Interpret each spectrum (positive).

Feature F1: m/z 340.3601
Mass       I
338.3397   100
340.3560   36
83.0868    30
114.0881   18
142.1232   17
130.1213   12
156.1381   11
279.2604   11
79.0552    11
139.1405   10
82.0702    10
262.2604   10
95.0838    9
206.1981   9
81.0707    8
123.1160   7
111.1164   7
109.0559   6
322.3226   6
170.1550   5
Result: By mass alone: 123.1160 C9H15+, 111.1164 C8H15+, 81.0707 C6H9+. Eluted at 8.5 min.

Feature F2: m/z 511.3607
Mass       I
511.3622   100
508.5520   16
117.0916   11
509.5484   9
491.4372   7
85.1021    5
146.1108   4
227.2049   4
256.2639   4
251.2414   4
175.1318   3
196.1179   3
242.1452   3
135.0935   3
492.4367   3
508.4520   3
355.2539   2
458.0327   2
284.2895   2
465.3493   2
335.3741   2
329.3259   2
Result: Best ion formula, uncertain: C27H52NaO7+. Another ion of the same compound would help confirm this. Eluted at 8.5 min.

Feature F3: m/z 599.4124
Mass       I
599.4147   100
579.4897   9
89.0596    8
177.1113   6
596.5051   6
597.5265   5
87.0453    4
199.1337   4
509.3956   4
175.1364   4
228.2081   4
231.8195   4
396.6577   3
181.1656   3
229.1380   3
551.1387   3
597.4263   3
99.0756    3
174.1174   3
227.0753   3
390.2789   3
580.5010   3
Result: Best ion formula, uncertain: C33H59O9+. This scan alone may not settle the call. Eluted at 8.5 min.

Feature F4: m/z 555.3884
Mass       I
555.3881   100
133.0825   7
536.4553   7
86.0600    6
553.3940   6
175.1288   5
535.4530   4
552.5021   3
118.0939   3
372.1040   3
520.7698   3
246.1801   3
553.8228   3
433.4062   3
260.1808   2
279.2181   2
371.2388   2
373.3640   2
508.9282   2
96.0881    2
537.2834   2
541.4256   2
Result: By mass alone: 86.0600 C4H8NO+. Eluted at 8.5 min.

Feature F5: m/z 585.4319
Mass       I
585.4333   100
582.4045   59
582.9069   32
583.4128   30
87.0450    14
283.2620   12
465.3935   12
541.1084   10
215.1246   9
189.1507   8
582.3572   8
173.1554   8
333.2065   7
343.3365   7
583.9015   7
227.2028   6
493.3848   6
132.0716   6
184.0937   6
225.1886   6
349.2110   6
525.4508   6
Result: Best ion formula, uncertain: C31H62NaO8+. This scan alone may not settle the call. Eluted at 8.5 min.

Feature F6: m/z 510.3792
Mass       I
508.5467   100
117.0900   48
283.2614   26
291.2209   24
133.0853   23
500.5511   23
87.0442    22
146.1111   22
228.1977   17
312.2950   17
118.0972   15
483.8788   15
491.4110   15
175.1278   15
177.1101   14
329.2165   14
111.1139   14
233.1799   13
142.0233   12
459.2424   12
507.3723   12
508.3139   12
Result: By mass alone: 118.0972 C4H12N3O+, 87.0442 C4H7O2+. Eluted at 8.5 min.

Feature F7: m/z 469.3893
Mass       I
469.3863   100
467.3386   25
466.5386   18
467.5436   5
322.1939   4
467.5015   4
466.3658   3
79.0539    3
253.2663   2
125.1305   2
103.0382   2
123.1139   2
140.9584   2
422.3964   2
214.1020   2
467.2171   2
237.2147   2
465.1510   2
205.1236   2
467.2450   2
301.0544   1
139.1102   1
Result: By mass alone: 103.0382 C4H7O3+, 79.0539 C6H7+. Eluted at 8.5 min.

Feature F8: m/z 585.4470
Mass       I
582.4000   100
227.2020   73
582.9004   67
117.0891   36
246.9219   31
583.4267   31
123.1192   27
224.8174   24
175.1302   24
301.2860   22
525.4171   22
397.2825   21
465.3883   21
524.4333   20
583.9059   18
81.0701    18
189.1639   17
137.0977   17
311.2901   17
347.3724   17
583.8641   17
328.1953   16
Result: By mass alone: 81.0701 C6H9+. Eluted at 8.5 min.

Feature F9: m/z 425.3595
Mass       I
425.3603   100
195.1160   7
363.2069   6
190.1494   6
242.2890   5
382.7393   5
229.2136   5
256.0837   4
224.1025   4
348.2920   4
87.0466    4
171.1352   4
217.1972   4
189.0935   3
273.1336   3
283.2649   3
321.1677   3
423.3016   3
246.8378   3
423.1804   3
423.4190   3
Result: Best ion formula, uncertain: C26H49O4+. This scan alone may not settle the call. Eluted at 8.6 min.

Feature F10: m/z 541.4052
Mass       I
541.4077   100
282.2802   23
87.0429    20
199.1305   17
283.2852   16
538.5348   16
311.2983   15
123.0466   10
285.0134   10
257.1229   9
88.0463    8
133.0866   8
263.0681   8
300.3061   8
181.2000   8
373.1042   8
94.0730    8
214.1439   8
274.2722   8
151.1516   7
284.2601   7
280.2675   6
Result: By mass alone: 133.0866 C6H13O3+, 87.0429 C4H7O2+. Commonly read as 133.0866 (polyethylene glycol unit), though other structures fit. Eluted at 8.6 min.

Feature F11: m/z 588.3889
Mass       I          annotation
227.2014   100        C14H27O2+
585.4319   42
588.3864   40         C34H54NO7+ precursor
310.3104   18         C20H40NO+
175.1304   16
345.3467   16
586.4403   16
348.2523   11         C21H34NO3+
87.0444    11         C4H7O2+
131.0848   9          C10H11+
291.2284   8
346.3501   8
525.4195   8
111.1116   7
271.2398   7
162.1195   6
206.1358   6
115.0766   6
173.1511   6
585.9014   6
81.0736    5
550.1414   5
Result: Best ion formula, uncertain: C34H54NO7+. This scan alone may not settle the call. Eluted at 8.6 min.
Candidates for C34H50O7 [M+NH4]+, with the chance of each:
  carbenoxolone, CC1(C(=O)O)CCC2(C)CCC3(C)C(=CC(=O)C4C5(C)CCC(OC(=O)CCC(=O)O)C(C)(C)C5CCC43C)C2C1, p=0.25
  other, p=0.75

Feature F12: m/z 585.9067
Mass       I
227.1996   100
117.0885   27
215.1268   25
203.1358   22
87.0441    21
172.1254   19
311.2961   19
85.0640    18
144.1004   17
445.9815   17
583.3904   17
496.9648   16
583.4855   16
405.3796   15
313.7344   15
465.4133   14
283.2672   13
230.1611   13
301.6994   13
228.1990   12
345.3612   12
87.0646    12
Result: By mass alone: 87.0441 C4H7O2+. Eluted at 8.6 min.

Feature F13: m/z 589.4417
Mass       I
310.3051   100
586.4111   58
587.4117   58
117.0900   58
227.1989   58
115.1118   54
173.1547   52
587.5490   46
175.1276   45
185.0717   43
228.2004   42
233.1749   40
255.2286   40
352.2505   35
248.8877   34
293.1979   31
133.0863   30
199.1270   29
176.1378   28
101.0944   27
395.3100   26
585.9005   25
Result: By mass alone: 133.0863 C6H13O3+, 115.1118 C7H15O+. Commonly read as 133.0863 (polyethylene glycol unit), though other structures fit. Eluted at 8.6 min.

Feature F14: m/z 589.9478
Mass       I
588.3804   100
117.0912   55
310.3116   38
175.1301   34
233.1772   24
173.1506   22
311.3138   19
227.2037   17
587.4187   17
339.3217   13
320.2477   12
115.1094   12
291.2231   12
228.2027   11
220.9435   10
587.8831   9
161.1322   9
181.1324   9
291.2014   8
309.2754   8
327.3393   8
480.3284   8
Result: By mass alone: 161.1322 C12H17+, 117.0912 C6H13O2+. Eluted at 8.6 min.

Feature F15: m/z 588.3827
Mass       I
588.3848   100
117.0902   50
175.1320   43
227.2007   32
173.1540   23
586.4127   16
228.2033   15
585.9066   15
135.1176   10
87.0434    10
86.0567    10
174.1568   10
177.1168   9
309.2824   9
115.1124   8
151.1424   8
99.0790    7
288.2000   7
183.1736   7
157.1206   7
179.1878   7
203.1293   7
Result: By mass alone: 173.1540 C10H21O2+, 115.1124 C7H15O+, 87.0434 C4H7O2+. Eluted at 8.6 min.

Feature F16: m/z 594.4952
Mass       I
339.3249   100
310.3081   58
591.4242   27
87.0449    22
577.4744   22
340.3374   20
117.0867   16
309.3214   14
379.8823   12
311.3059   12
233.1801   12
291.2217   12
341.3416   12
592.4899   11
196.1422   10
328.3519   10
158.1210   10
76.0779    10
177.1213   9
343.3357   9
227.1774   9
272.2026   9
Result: Best ion formula, uncertain: C32H68NO8+. This scan alone may not settle the call. Eluted at 8.7 min.

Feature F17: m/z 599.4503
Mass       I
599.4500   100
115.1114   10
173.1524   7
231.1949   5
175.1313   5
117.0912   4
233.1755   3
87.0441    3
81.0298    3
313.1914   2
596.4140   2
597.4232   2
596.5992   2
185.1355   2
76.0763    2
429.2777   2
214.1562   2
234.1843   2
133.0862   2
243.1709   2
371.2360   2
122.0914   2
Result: Best ion formula, uncertain: C32H64NaO8+. Another ion of the same compound would help confirm this. Eluted at 8.7 min.

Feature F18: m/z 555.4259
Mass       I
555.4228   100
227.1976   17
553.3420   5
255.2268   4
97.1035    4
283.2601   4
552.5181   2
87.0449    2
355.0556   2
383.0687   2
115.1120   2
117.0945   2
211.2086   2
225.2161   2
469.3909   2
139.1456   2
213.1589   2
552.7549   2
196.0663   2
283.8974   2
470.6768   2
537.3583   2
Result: Best ion formula, uncertain: C30H60NaO7+. This scan alone may not settle the call. Eluted at 8.7 min.

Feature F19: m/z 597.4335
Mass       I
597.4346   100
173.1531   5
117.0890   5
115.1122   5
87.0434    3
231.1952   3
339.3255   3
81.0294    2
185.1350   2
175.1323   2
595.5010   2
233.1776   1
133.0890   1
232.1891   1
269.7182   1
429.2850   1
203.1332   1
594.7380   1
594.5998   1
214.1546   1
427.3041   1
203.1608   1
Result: Best ion formula, uncertain: C32H62NaO8+. Another ion of the same compound would help confirm this. Eluted at 8.7 min.

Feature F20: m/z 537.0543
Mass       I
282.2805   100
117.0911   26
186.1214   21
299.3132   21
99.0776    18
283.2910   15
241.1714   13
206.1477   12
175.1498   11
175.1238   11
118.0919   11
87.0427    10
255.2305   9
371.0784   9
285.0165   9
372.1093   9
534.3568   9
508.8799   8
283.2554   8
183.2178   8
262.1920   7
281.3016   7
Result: By mass alone: 117.0911 C6H13O2+. Eluted at 8.7 min.

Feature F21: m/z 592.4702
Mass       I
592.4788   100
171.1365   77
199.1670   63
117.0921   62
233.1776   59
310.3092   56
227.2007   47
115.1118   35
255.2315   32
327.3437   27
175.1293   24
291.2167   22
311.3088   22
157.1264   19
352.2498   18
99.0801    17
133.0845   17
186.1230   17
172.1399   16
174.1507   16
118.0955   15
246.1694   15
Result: By mass alone: 115.1118 C7H15O+. Eluted at 8.8 min.

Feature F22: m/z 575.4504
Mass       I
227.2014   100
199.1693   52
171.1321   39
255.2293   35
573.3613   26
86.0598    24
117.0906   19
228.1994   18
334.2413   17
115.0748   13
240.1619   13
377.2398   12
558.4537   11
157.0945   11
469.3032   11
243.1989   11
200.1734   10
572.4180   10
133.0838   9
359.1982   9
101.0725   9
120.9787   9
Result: Best ion formula, uncertain: C32H63O8+. This scan alone may not settle the call. Eluted at 8.8 min.

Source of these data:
Source: Homo sapiens
Instrument: maXis impact HD
Study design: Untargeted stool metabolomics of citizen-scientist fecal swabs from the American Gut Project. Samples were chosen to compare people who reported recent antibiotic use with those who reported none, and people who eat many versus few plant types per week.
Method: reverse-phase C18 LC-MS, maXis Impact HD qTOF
Material: stool (fecal swab)
Extract: 90% ethanol-water
Dataset: American Gut Phase 1 - Metabolomics
MassIVE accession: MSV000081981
